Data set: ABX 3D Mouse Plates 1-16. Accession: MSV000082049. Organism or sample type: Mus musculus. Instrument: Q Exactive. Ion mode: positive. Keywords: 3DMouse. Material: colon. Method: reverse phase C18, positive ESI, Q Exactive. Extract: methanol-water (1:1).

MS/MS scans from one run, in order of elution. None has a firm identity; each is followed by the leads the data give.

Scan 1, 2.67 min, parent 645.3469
70.066	41	C4H8N+
72.081	28	C4H10N+
86.097	100	C5H12N+
102.055	27	C4H8NO2+
157.134	41	C8H17N2O+
185.129	57	C9H17N2O2+
201.087	29	C8H13N2O4+
215.140	22	C10H19N2O3+
243.134	21	C11H19N2O4+
314.171	31	C14H24N3O5+
Best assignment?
C28H49N6O11+; most likely C28H48N6O11 as [M+H]+. No structure assigned. (p = 0.73)

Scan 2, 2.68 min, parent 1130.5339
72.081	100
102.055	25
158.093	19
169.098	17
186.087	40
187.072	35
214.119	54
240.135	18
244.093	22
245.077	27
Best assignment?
Small ions: 169.098 C8H13N2O2+, 158.093 C6H12N3O2+, 102.055 C4H8NO2+, 72.081 C4H10N+.

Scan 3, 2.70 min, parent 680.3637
70.066	32	C4H8N+
72.081	25	C4H10N+
75.056	20	C2H7N2O+
84.045	22	C4H6NO+
86.097	55	C5H12N+
101.071	34	C4H9N2O+
169.061	23	C7H9N2O3+
173.129	100	C8H17N2O2+
186.088	73	C7H12N3O3+
201.124	51	C9H17N2O3+
Which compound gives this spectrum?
Tentative composition C31H50N7O10+. (p = 0.69)

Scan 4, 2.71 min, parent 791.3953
70.066	83	C4H8N+
72.081	35	C4H10N+
86.097	17	C5H12N+
136.076	37	C8H10NO+
183.150	100	C10H19N2O+
186.124	35	C8H16N3O2+
211.145	49	C11H19N2O2+
214.119	15	C9H16N3O3+
265.119	18	C13H17N2O4+
293.114	19	C14H17N2O5+
What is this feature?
C36H55N8O12+; most likely C36H54N8O12 as [M+H]+. No structure assigned. Likely class: Polypeptides. (p = 0.81)

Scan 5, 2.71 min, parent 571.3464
70.066	100	C4H8N+
72.081	14	C4H10N+
84.045	18	C4H6NO+
86.097	42	C5H12N+
101.071	28	C4H9N2O+
110.072	11	C5H8N3+
115.087	15	C5H11N2O+
132.102	14	C6H14NO2+
183.149	15	C10H19N2O+
226.119	29	C10H16N3O3+
Identity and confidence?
Tentative composition C26H47N6O8+. (p = 0.69)

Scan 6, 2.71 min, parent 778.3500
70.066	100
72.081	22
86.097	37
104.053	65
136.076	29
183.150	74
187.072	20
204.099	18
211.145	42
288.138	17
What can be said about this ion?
Small ions: 136.076 C8H10NO+, 86.097 C5H12N+, 72.081 C4H10N+, 70.066 C4H8N+. Commonly read as 136.076 (tyrosine immonium), 86.097 (leucine or isoleucine immonium), 70.066 (proline immonium), though other structures fit.

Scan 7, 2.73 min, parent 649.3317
70.066	77	C4H8N+
72.081	100	C4H10N+
84.045	23	C4H6NO+
84.081	13	C5H10N+
86.097	59	C5H12N+
120.081	62	C8H10N+
129.103	29
157.097	17	C7H13N2O2+
172.072	14	C6H10N3O3+
203.103	21	C8H15N2O4+
Which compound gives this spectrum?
C29H45N8O9+; most likely C29H44N8O9 as [M+H]+. No structure assigned. (p = 0.83)

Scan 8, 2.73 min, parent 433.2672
70.066	15	C4H8N+
72.081	21	C4H10N+
86.097	100	C5H12N+
116.071	8	C5H10NO2+
120.081	11	C8H10N+
171.077	11	C7H11N2O3+
188.071	9	C11H10NO2+
201.124	8	C9H17N2O3+
245.186	14	C12H25N2O3+
284.161	11	C13H22N3O4+
What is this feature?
Tentative composition C19H37N4O7+. (p = 0.69)

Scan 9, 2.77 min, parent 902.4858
70.066	96	C4H8N+
74.061	36	C3H8NO+
86.097	100	C5H12N+
173.093	57	C7H13N2O3+
185.092	39	C8H13N2O3+
197.129	44	C10H17N2O2+
215.139	46	C10H19N2O3+
304.150	60
308.160	38	C15H22N3O4+
326.172	37
Which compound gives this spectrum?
Tentative composition C39H68N9O15+. (p = 0.66)

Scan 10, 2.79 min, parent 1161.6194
70.066	83	C4H8N+
86.097	84	C5H12N+
147.113	42	C6H15N2O2+
173.092	66	C7H13N2O3+
197.129	48
215.139	100	C10H19N2O3+
225.125	42
268.130	47
308.160	47	C15H22N3O4+
326.171	55	C15H24N3O5+
Identity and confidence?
Tentative composition C50H89N12O17S+. (p = 0.53)

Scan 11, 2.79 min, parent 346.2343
70.066	8	C4H8N+
74.060	22	C3H8NO+
86.097	100	C5H12N+
132.102	10	C6H14NO2+
142.123	23	C8H16NO+
152.107	11	C9H14NO+
169.134	9	C9H17N2O+
187.144	44	C9H19N2O2+
215.139	34	C10H19N2O3+
233.150	24	C10H21N2O4+
Which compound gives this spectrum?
[M+H]+ of C16H31N3O5; a weak lead is Thr-Leu-Ile, CCC(C)C(NC(=O)C(CC(C)C)NC(=O)C(N)C(C)O)C(=O)O or something close to it. Likely class: Polypeptides. (p = 0.52).
Possible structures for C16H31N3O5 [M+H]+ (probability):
- Thr-Ile-Ile, CCC(C)C(NC(=O)C(NC(=O)C(N)C(C)O)C(C)CC)C(=O)O (0.13)
- Thr-Ile-Leu, CCC(C)C(NC(=O)C(N)C(C)O)C(=O)NC(CC(C)C)C(=O)O (0.07)
- Thr-Leu-Ile, CCC(C)C(NC(=O)C(CC(C)C)NC(=O)C(N)C(C)O)C(=O)O (0.05)
- none of these (0.75)

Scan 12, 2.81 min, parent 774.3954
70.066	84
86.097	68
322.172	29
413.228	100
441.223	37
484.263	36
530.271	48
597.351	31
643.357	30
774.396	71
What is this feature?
Small ions: 86.097 C5H12N+, 70.066 C4H8N+. Commonly read as 86.097 (leucine or isoleucine immonium), 70.066 (proline immonium), though other structures fit.

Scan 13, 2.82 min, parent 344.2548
70.066	14	C4H8N+
72.081	46	C4H10N+
84.081	4	C5H10N+
86.097	100	C5H12N+
120.081	4	C8H10N+
185.165	52	C10H21N2O+
199.181	5	C11H23N2O+
201.124	8	C9H17N2O3+
213.160	17	C11H21N2O2+
245.187	4	C12H25N2O3+
What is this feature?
[M+H]+ of C17H33N3O4; a weak lead is Val-Leu-Ile, CCC(C)C(NC(=O)C(CC(C)C)NC(=O)C(N)C(C)C)C(=O)O or something close to it. Likely class: Polypeptides. (p = 0.52).
Possible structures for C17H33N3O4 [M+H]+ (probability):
- Val-Ile-Ile, CCC(C)C(NC(=O)C(NC(=O)C(N)C(C)C)C(C)CC)C(=O)O (0.06)
- Val-Ile-Leu, CCC(C)C(NC(=O)C(N)C(C)C)C(=O)NC(CC(C)C)C(=O)O (0.04)
- Val-Leu-Ile, CCC(C)C(NC(=O)C(CC(C)C)NC(=O)C(N)C(C)C)C(=O)O (0.03)
- none of these (0.87)

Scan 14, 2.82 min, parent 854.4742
70.066	100	C4H8N+
84.045	32	C4H6NO+
86.097	98	C5H12N+
101.071	45	C4H9N2O+
129.066	35	C5H9N2O2+
187.108	40	C8H15N2O3+
200.103	74	C8H14N3O3+
200.139	62	C9H18N3O2+
228.135	37	C10H18N3O3+
314.147	33	C12H20N5O5+
What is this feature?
C37H64N11O12+; most likely C37H63N11O12 as [M+H]+. No structure assigned. (p = 0.88)

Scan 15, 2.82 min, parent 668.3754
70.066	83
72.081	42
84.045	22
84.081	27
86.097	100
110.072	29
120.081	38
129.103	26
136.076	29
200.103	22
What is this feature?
Small ions: 136.076 C8H10NO+, 120.081 C8H10N+, 110.072 C5H8N3+, 86.097 C5H12N+, 84.081 C5H10N+, 84.045 C4H6NO+, 72.081 C4H10N+, 70.066 C4H8N+. Commonly read as 136.076 (tyrosine immonium), 120.081 (phenylalanine immonium), 110.072 (histidine immonium), though other structures fit.

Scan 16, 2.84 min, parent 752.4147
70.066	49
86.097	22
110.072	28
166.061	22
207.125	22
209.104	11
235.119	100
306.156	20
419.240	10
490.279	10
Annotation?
Small ions: 110.072 C5H8N3+, 86.097 C5H12N+, 70.066 C4H8N+. Commonly read as 110.072 (histidine immonium), 86.097 (leucine or isoleucine immonium), 70.066 (proline immonium), though other structures fit.

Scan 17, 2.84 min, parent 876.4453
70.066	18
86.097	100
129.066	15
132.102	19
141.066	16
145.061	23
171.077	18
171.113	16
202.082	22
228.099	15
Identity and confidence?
Small ions: 171.113 C8H15N2O2+, 171.077 C7H11N2O3+, 145.061 C5H9N2O3+, 141.066 C6H9N2O2+, 132.102 C6H14NO2+, 129.066 C5H9N2O2+, 86.097 C5H12N+, 70.066 C4H8N+. Commonly read as 70.066 (proline immonium), though other structures fit.

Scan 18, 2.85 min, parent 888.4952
72.081	100	C4H10N+
84.081	29	C5H10N+
86.097	57	C5H12N+
129.102	32
143.082	23	C6H11N2O2+
159.092	98	C10H11N2+
198.088	21	C8H12N3O3+
204.135	42	C8H18N3O3+
211.145	23	C11H19N2O2+
390.215	28
Annotation?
Tentative composition C41H66N11O11+. (p = 0.65)

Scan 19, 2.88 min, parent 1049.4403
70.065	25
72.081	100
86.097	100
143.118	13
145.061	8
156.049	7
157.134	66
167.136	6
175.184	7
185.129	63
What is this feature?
Small ions: 157.134 C8H17N2O+, 145.061 C5H9N2O3+, 143.118 C7H15N2O+, 86.097 C5H12N+, 72.081 C4H10N+, 70.065 C4H8N+. Commonly read as 86.097 (leucine or isoleucine immonium), 70.065 (proline immonium), though other structures fit.

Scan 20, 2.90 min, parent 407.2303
70.066	24	C4H8N+
72.081	29	C4H10N+
83.061	17	C4H7N2+
84.045	16	C4H6NO+
86.097	100	C5H12N+
120.081	58	C8H10N+
132.102	19	C6H14NO2+
166.087	29	C9H12NO2+
196.145	19	C10H18N3O+
230.129	16	C13H16N3O+
Annotation?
[M+H]+ of C20H30N4O5; a weak lead is Gln-Ile-Phe, CCC(C)C(NC(=O)C(N)CCC(N)=O)C(=O)NC(Cc1ccccc1)C(=O)O or something close to it. Likely class: Polypeptides. (p = 0.52).
Possible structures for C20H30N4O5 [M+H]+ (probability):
- Gln-Ile-Phe, CCC(C)C(NC(=O)C(N)CCC(N)=O)C(=O)NC(Cc1ccccc1)C(=O)O (0.26)
- Gln-Leu-Phe, CC(C)CC(NC(=O)C(N)CCC(N)=O)C(=O)NC(Cc1ccccc1)C(=O)O (0.08)
- none of these (0.66)

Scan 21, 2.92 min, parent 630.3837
70.066	14	C4H8N+
72.081	8	C4H10N+
86.097	100	C5H12N+
171.113	14	C8H15N2O2+
199.181	9	C11H23N2O+
269.161	10
297.156	24
315.167	15
410.240	8
428.252	8	C19H34N5O6+
Best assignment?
C28H52N7O9+; most likely C28H51N7O9 as [M+H]+. No structure assigned. A better scan would help confirm this. (p = 0.79)

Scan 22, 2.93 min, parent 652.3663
70.066	68	C4H8N+
72.081	57	C4H10N+
84.045	24	C4H6NO+
84.081	25	C5H10N+
86.097	100	C5H12N+
110.071	23	C5H8N3+
120.081	29	C8H10N+
129.103	22
136.076	27	C8H10NO+
652.364	35	C28H51N7NaO9+ (precursor)
Which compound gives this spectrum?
Tentative composition C28H51N7NaO9+. This ion alone may not settle the call. (p = 0.63)

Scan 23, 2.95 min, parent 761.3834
70.066	56	C4H8N+
72.081	75	C4H10N+
84.045	26	C4H6NO+
86.097	100	C5H12N+
130.065	22	C9H8N+
159.092	84	C10H11N2+
187.071	27	C7H11N2O4+
187.087	23	C11H11N2O+
255.150	40	C16H19N2O+
272.176	72	C16H22N3O+
Which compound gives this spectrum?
Tentative composition C35H53N8O11+. (p = 0.90)

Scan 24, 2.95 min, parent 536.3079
70.066	30	C4H8N+
72.081	57	C4H10N+
84.045	15	C4H6NO+
86.097	93	C5H12N+
110.072	14	C5H8N3+
120.081	100	C8H10N+
159.077	28	C6H11N2O3+
205.119	16	C8H17N2O4+
233.165	66	C14H21N2O+
261.160	46	C15H21N2O2+
Which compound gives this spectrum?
C26H42N5O7+; most likely C26H41N5O7 as [M+H]+. No structure assigned. Likely class: Carboxylic acids and derivatives. (p = 0.89)

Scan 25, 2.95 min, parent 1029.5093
70.066	78	C4H8N+
104.053	46	C4H10NS+
120.081	84	C8H10N+
129.102	50
181.097	31
206.101	34
248.161	35	C10H22N3O4+
251.122	100
279.116	41
446.261	33
Identity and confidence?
Tentative composition C48H73N10O13S+. (p = 0.72).
Possible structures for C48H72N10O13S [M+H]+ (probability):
- CSCCC(N)C(=O)NC(Cc1ccccc1)C(=O)NC(C)C(=O)NC(CO)C(=O)NC(Cc1ccccc1)C(=O)N1CCCC1C(=O)NC(C(=O)NC(C(=O)NC(CCCCN)C(=O)O)C(C)O)C(C)O (in silico) (0.12)
- none of these (0.88)

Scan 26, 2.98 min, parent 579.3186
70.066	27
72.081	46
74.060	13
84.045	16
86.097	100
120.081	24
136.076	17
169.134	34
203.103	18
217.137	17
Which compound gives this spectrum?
Small ions: 169.134 C9H17N2O+, 136.076 C8H10NO+, 120.081 C8H10N+, 86.097 C5H12N+, 84.045 C4H6NO+, 74.060 C3H8NO+, 72.081 C4H10N+, 70.066 C4H8N+. Commonly read as 136.076 (tyrosine immonium), 120.081 (phenylalanine immonium), 86.097 (leucine or isoleucine immonium), though other structures fit.

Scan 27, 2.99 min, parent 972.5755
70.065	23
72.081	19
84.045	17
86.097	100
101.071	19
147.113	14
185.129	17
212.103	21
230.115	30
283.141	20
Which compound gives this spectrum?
Small ions: 147.113 C6H15N2O2+, 101.071 C4H9N2O+, 86.097 C5H12N+, 84.045 C4H6NO+, 72.081 C4H10N+, 70.065 C4H8N+. Commonly read as 86.097 (leucine or isoleucine immonium), 84.045 (glutamate or glutamine fragment), 70.065 (proline immonium), though other structures fit.

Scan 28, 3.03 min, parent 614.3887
70.066	42	C4H8N+
72.081	38	C4H10N+
84.045	29	C4H6NO+
86.097	100	C5H12N+
101.071	68	C4H9N2O+
136.076	32	C8H10NO+
157.134	41	C8H17N2O+
185.129	24	C9H17N2O2+
313.187	39
384.225	34	C17H30N5O5+
Which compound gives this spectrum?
[M+H]+ of C28H51N7O8; a weak lead is CCC(C)C(NC(=O)C(NC(=O)C(C)NC(=O)C(C)N)C(C)C)C(=O)NC(CCC(N)=O)C(=O)NC(CC(C)C)C(=O)O or something close to it. Likely class: Carboxylic acids and derivatives. A better scan would help confirm this. (p = 0.51)

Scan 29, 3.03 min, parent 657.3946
70.066	22	C4H8N+
72.081	15	C4H10N+
86.097	100	C5H12N+
130.050	24	C5H8NO3+
147.077	64	C5H11N2O3+
155.118	13	C8H15N2O+
183.113	12	C9H15N2O2+
200.140	90	C9H18N3O2+
228.135	45	C10H18N3O3+
398.241	15
Best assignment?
Tentative composition C29H53N8O9+. (p = 0.64)

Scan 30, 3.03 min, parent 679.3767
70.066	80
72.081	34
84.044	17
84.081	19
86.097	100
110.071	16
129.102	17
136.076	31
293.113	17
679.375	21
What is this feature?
Small ions: 136.076 C8H10NO+, 110.071 C5H8N3+, 86.097 C5H12N+, 84.081 C5H10N+, 84.044 C4H6NO+, 72.081 C4H10N+, 70.066 C4H8N+. Commonly read as 136.076 (tyrosine immonium), 110.071 (histidine immonium), 86.097 (leucine or isoleucine immonium), though other structures fit. Formula candidates: C30H55N4O13+, score 0.15.
